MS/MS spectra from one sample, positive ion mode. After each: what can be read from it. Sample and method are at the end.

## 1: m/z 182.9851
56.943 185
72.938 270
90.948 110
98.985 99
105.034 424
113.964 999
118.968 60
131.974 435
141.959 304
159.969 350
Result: Reads as inorganic or metal-containing ion. RT = 4.7 min

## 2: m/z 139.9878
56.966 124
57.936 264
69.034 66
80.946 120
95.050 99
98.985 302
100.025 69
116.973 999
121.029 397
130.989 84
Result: Unassigned. RT = 4.7 min

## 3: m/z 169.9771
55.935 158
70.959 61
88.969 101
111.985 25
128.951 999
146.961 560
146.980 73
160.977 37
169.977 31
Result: Reads as inorganic or metal-containing ion. RT = 4.7 min

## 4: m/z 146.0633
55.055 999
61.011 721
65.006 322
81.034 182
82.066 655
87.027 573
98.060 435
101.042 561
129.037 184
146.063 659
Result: Tentatively 5-methylsulfinylpentyl nitrile, C[S+]([O-])CCCCC#N (C6H11NOS, [M+H]+). RT = 4.8 min.
Assigned peaks: 146.063 = C6H12NOS+ (precursor) | 129.037 = C6H9OS+ loss of NH3 | 101.042 = C5H9S+ loss of CH3NO | 98.060 = C5H8NO+ loss of CH4S | 87.027 = C4H7S+ loss of C2H5NO | 82.066 = C5H8N+ loss of CH4OS | 81.034 = C5H5O+ loss of CH7NS | 65.006 = CH5OS+ loss of C5H7N | 61.011 = C2H5S+ loss of C4H7NO | 55.055 = C4H7+ loss of C2H5NOS
Candidates for C6H11NOS [M+H]+, with the chance of each: 5-methylsulfinylpentyl nitrile, C[S+]([O-])CCCCC#N: 65% | other: 35%

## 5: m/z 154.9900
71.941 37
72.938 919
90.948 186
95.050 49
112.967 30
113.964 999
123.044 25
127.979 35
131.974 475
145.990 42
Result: Reads as inorganic or metal-containing ion. RT = 5.0 min

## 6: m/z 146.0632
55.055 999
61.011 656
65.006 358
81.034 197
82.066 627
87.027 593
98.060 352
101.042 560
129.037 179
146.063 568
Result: Tentatively 5-methylsulfinylpentyl nitrile, C[S+]([O-])CCCCC#N (C6H11NOS, [M+H]+). Class: Sulfoxides. RT = 5.0 min.
Assigned peaks: 146.063 = C6H12NOS+ (precursor) | 129.037 = C6H9OS+ loss of NH3 | 101.042 = C5H9S+ loss of CH3NO | 98.060 = C5H8NO+ loss of CH4S | 87.027 = C4H7S+ loss of C2H5NO | 82.066 = C5H8N+ loss of CH4OS | 81.034 = C5H5O+ loss of CH7NS | 65.006 = CH5OS+ loss of C5H7N | 61.011 = C2H5S+ loss of C4H7NO | 55.055 = C4H7+ loss of C2H5NOS
Candidates for C6H11NOS [M+H]+, with the chance of each: 5-methylsulfinylpentyl nitrile, C[S+]([O-])CCCCC#N: 65% | other: 35%

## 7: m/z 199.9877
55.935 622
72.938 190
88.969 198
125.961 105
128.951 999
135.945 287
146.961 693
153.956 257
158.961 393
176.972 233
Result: Reads as inorganic or metal-containing ion. RT = 5.1 min

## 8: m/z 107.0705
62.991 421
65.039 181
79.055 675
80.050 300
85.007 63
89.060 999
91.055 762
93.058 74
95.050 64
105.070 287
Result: Likely Diethylene glycol, OCCOCCO (C4H10O3, [M+H]+). RT = 5.1 min

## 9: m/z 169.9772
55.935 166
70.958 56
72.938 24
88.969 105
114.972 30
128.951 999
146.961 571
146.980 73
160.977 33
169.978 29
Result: Reads as inorganic or metal-containing ion. RT = 5.4 min

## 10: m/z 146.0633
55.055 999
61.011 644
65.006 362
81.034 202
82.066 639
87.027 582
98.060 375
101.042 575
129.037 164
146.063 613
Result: Tentatively 5-methylsulfinylpentyl nitrile, C[S+]([O-])CCCCC#N (C6H11NOS, [M+H]+). Class: Sulfoxides. RT = 5.4 min.
Assigned peaks: 146.063 = C6H12NOS+ (precursor) | 129.037 = C6H9OS+ loss of NH3 | 101.042 = C5H9S+ loss of CH3NO | 98.060 = C5H8NO+ loss of CH4S | 87.027 = C4H7S+ loss of C2H5NO | 82.066 = C5H8N+ loss of CH4OS | 81.034 = C5H5O+ loss of CH7NS | 65.006 = CH5OS+ loss of C5H7N | 61.011 = C2H5S+ loss of C4H7NO | 55.055 = C4H7+ loss of C2H5NOS
Candidates for C6H11NOS [M+H]+, with the chance of each: 5-methylsulfinylpentyl nitrile, C[S+]([O-])CCCCC#N: 66% | other: 34%

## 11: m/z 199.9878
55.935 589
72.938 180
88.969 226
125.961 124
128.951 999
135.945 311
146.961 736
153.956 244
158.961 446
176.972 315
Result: Reads as inorganic or metal-containing ion. RT = 5.5 min

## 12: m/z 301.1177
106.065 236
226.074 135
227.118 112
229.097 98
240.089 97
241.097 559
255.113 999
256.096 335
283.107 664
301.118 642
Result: C16H17N2O4+; most likely C16H16N2O4 as [M+H]+. No structure assigned. RT = 5.5 min.
Assigned peaks: 301.118 = C16H17N2O4+ (precursor) | 255.113 = C15H15N2O2+ loss of CH2O2 | 241.097 = C14H13N2O2+ loss of C2H4O2 | 229.097 = C13H13N2O2+ loss of C3H4O2 | 227.118 = C14H15N2O+ loss of C2H2O3 | 226.074 = C13H10N2O2+• | 106.065 = C7H8N+
Candidates for C16H16N2O4 [M+H]+, with the chance of each: C=CC1=C(C)C(=CC2=NC(=O)C(CCC(=O)O)=C2C)NC1=O: 10% | other: 90%

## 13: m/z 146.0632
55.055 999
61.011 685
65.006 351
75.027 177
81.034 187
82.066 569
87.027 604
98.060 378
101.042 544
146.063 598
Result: Tentatively 5-methylsulfinylpentyl nitrile, C[S+]([O-])CCCCC#N (C6H11NOS, [M+H]+). RT = 5.6 min.
Assigned peaks: 146.063 = C6H12NOS+ (precursor) | 101.042 = C5H9S+ loss of CH3NO | 98.060 = C5H8NO+ loss of CH4S | 87.027 = C4H7S+ loss of C2H5NO | 82.066 = C5H8N+ loss of CH4OS | 81.034 = C5H5O+ loss of CH7NS | 75.027 = C3H7S+ loss of C3H5NO | 65.006 = CH5OS+ loss of C5H7N | 61.011 = C2H5S+ loss of C4H7NO | 55.055 = C4H7+ loss of C2H5NOS
Candidates for C6H11NOS [M+H]+, with the chance of each: 5-methylsulfinylpentyl nitrile, C[S+]([O-])CCCCC#N: 66% | other: 34%

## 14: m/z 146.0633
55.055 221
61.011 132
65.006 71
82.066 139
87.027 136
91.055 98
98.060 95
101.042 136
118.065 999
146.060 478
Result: The ion is C6H12NOS+. RT = 5.8 min

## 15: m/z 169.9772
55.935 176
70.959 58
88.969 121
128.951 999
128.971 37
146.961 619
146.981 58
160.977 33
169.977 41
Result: Reads as inorganic or metal-containing ion. RT = 5.8 min

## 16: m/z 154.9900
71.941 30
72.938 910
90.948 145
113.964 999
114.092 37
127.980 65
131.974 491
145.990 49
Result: Reads as inorganic or metal-containing ion. RT = 6.0 min

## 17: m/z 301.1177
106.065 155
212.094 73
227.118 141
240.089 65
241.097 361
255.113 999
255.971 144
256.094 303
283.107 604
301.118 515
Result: C16H17N2O4+; most likely C16H16N2O4 as [M+H]+. No structure assigned. RT = 6.0 min

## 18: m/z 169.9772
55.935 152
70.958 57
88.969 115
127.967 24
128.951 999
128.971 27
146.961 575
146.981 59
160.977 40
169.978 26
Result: Reads as inorganic or metal-containing ion. RT = 6.0 min

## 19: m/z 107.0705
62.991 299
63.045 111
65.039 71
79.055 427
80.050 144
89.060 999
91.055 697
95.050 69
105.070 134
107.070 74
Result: Likely Diethylene glycol, OCCOCCO (C4H10O3, [M+H]+). RT = 6.0 min

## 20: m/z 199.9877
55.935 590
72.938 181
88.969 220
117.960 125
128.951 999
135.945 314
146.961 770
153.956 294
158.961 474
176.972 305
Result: Reads as inorganic or metal-containing ion. RT = 6.0 min

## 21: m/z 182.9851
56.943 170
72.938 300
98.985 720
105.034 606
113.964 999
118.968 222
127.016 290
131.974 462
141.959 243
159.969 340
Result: Reads as inorganic or metal-containing ion. RT = 6.1 min

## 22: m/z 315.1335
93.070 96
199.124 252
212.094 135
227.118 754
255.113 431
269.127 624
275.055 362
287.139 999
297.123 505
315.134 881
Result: C17H19N2O4+; most likely C17H18N2O4 as [M+H]+. No structure assigned. RT = 6.2 min.
Assigned peaks: 315.134 = C17H19N2O4+ (precursor) | 287.139 = C16H19N2O3+ loss of CO | 255.113 = C15H15N2O2+ loss of C2H4O2 | 227.118 = C14H15N2O+ loss of C3H4O3 | 212.094 = C13H12N2O+• | 199.124 = C13H15N2+ | 93.070 = C7H9+
Candidates for C17H18N2O4 [M+H]+, with the chance of each: C=CC1=C(C)C(=O)NC1=Cc1[nH]c(C=O)c(CCC(=O)O)c1C: 27% | C=CC1=C(C)C(=Cc2[nH]c(C=O)c(CCC(=O)O)c2C)NC1=O: 6% | other: 67%

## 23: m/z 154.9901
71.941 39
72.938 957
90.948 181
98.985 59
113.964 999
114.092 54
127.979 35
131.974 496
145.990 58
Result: Reads as inorganic or metal-containing ion. RT = 6.2 min

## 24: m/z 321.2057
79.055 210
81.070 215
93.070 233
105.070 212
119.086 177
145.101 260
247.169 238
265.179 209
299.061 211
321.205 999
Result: Fragments with one fitting formula: 145.101 C11H13+, 119.086 C9H11+, 105.070 C8H9+, 93.070 C7H9+, 81.070 C6H9+, 79.055 C6H7+. RT = 6.2 min

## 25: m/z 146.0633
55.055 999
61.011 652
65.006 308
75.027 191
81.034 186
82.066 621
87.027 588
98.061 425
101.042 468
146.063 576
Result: Tentatively 5-methylsulfinylpentyl nitrile, C[S+]([O-])CCCCC#N (C6H11NOS, [M+H]+). Class: Sulfoxides. RT = 6.2 min.
Assigned peaks: 146.063 = C6H12NOS+ (precursor) | 101.042 = C5H9S+ loss of CH3NO | 98.061 = C5H8NO+ loss of CH4S | 87.027 = C4H7S+ loss of C2H5NO | 82.066 = C5H8N+ loss of CH4OS | 81.034 = C5H5O+ loss of CH7NS | 75.027 = C3H7S+ loss of C3H5NO | 65.006 = CH5OS+ loss of C5H7N | 61.011 = C2H5S+ loss of C4H7NO | 55.055 = C4H7+ loss of C2H5NOS
Candidates for C6H11NOS [M+H]+, with the chance of each: 5-methylsulfinylpentyl nitrile, C[S+]([O-])CCCCC#N: 66% | other: 34%

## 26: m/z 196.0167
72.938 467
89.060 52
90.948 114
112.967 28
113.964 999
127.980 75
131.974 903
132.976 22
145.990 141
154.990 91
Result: Reads as inorganic or metal-containing ion. RT = 6.4 min

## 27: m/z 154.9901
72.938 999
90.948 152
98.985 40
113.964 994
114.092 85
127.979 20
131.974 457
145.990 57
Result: Reads as inorganic or metal-containing ion. RT = 6.4 min

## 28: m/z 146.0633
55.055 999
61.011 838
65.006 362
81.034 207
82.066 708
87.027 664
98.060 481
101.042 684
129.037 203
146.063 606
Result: Tentatively 5-methylsulfinylpentyl nitrile, C[S+]([O-])CCCCC#N (C6H11NOS, [M+H]+). RT = 6.4 min.
Assigned peaks: 146.063 = C6H12NOS+ (precursor) | 129.037 = C6H9OS+ loss of NH3 | 101.042 = C5H9S+ loss of CH3NO | 98.060 = C5H8NO+ loss of CH4S | 87.027 = C4H7S+ loss of C2H5NO | 82.066 = C5H8N+ loss of CH4OS | 81.034 = C5H5O+ loss of CH7NS | 65.006 = CH5OS+ loss of C5H7N | 61.011 = C2H5S+ loss of C4H7NO | 55.055 = C4H7+ loss of C2H5NOS
Candidates for C6H11NOS [M+H]+, with the chance of each: 5-methylsulfinylpentyl nitrile, C[S+]([O-])CCCCC#N: 65% | other: 35%

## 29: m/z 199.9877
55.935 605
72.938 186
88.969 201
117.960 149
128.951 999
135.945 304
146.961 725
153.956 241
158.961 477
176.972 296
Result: Reads as inorganic or metal-containing ion. RT = 6.5 min

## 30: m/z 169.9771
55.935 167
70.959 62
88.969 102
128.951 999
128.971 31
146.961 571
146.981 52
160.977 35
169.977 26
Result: Reads as inorganic or metal-containing ion. RT = 6.6 min

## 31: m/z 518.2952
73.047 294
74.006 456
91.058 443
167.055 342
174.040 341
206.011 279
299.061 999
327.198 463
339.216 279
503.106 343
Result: The ion is C25H44NO10+. This scan alone may not settle the call. RT = 6.7 min

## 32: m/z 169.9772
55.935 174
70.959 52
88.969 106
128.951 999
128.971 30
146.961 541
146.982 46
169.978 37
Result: Reads as inorganic or metal-containing ion. RT = 6.8 min

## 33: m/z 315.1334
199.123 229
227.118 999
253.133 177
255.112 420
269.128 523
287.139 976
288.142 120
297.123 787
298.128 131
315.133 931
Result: Tentatively C=CC1=C(C)C(=O)NC1=Cc1[nH]c(C=O)c(CCC(=O)O)c1C or a related isomer (C17H18N2O4, [M+H]+). Class: Tetrapyrroles and derivatives. RT = 6.8 min.
Assigned peaks: 315.133 = C17H19N2O4+ (precursor) | 297.123 = C17H17N2O3+ loss of H2O | 287.139 = C16H19N2O3+ loss of CO | 269.128 = C16H17N2O2+ loss of CH2O2 | 227.118 = C14H15N2O+ loss of C3H4O3 | 199.123 = C13H15N2+
Candidates for C17H18N2O4 [M+H]+, with the chance of each: C=CC1=C(C)C(=O)NC1=Cc1[nH]c(C=O)c(CCC(=O)O)c1C: 27% | C=CC1=C(C)C(=Cc2[nH]c(C=O)c(CCC(=O)O)c2C)NC1=O: 23% | other: 50%

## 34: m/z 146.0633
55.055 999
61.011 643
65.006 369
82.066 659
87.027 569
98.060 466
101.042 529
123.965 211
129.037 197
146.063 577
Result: Tentatively 5-methylsulfinylpentyl nitrile, C[S+]([O-])CCCCC#N (C6H11NOS, [M+H]+). Class: Sulfoxides. RT = 6.8 min.
Assigned peaks: 146.063 = C6H12NOS+ (precursor) | 129.037 = C6H9OS+ loss of NH3 | 101.042 = C5H9S+ loss of CH3NO | 98.060 = C5H8NO+ loss of CH4S | 87.027 = C4H7S+ loss of C2H5NO | 82.066 = C5H8N+ loss of CH4OS | 65.006 = CH5OS+ loss of C5H7N | 61.011 = C2H5S+ loss of C4H7NO | 55.055 = C4H7+ loss of C2H5NOS
Candidates for C6H11NOS [M+H]+, with the chance of each: 5-methylsulfinylpentyl nitrile, C[S+]([O-])CCCCC#N: 65% | other: 35%

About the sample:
Study design: Arabidopsis Col-0 plants were locally inoculated with avirulent or virulent Pseudomonas syringae, or MgCl2 as control, to induce systemic acquired resistance. Metabolomics of local infected leaves and uninfected distal leaves was compared.
Run type: pooled QC
Project: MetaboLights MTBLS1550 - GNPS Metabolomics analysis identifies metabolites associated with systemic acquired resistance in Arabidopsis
